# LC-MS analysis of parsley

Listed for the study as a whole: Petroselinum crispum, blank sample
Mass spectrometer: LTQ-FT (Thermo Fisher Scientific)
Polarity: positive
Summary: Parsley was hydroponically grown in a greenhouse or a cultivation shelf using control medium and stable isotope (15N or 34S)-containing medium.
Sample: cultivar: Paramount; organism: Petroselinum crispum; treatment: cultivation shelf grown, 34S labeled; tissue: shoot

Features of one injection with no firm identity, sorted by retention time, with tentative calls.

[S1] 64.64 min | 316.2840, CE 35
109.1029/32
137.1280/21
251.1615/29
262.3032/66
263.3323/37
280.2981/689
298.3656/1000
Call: Tentative composition C18H38NO3+. A better scan would help confirm this. Some main peaks are unassigned, so the spectrum may be mixed.

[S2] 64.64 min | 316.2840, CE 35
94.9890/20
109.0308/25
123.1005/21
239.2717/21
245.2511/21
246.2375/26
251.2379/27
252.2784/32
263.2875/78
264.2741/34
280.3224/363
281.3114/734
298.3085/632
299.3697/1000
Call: Tentative composition C18H38NO3+. A better scan would help confirm this. Some main peaks are unassigned, so the spectrum may be mixed.

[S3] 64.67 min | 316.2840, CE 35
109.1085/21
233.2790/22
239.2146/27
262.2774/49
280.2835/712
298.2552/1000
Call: Tentative composition C18H38NO3+. A better scan would help confirm this. Some main peaks are unassigned, so the spectrum may be mixed.

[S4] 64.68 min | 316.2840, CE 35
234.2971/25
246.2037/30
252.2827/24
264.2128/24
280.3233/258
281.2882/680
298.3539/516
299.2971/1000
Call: Tentative composition C18H38NO3+. A better scan would help confirm this. Some main peaks are unassigned, so the spectrum may be mixed.

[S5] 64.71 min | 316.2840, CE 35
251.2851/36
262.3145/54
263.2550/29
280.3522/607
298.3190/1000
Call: Tentative composition C18H38NO3+. Some main peaks are unassigned, so the spectrum may be mixed.

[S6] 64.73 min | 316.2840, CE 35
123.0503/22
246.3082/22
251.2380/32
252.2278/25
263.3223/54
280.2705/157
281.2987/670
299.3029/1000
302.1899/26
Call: Tentative composition C18H38NO3+. A better scan would help confirm this. Some main peaks are unassigned, so the spectrum may be mixed.

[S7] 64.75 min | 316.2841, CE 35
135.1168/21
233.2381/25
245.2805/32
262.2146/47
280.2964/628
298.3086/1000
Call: Tentative composition C18H38NO3+. A better scan would help confirm this. Some main peaks are unassigned, so the spectrum may be mixed.

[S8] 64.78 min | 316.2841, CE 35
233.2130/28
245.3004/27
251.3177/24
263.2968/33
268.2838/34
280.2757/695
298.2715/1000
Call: Tentative composition C18H38NO3+. A better scan would help confirm this.

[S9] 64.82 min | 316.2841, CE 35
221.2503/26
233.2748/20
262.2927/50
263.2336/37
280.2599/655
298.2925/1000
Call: Tentative composition C18H38NO3+. A better scan would help confirm this. Some main peaks are unassigned, so the spectrum may be mixed.

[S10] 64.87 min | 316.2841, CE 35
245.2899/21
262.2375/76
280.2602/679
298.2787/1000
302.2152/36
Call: Tentative composition C18H38NO3+. Some main peaks are unassigned, so the spectrum may be mixed.

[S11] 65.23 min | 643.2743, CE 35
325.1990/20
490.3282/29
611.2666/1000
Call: Tentative formulas, best first: C36H42F2KN2O4+ (100% of fragment height).

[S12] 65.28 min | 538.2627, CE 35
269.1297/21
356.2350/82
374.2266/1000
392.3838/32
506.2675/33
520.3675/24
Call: Tentative formulas, best first: C25H41NNaO10+ (64% of fragment height).

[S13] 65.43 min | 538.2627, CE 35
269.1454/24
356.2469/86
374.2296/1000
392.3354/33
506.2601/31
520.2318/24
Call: Unknown.

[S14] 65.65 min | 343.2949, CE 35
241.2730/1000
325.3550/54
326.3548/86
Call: Tentative composition C19H39N2O3+. A better scan would help confirm this.

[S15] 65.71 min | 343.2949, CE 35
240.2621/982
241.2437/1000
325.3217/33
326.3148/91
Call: Ion formula C19H39N2O3+; adduct and structure open. A better scan would help confirm this. Some main peaks are unassigned, so the spectrum may be mixed.
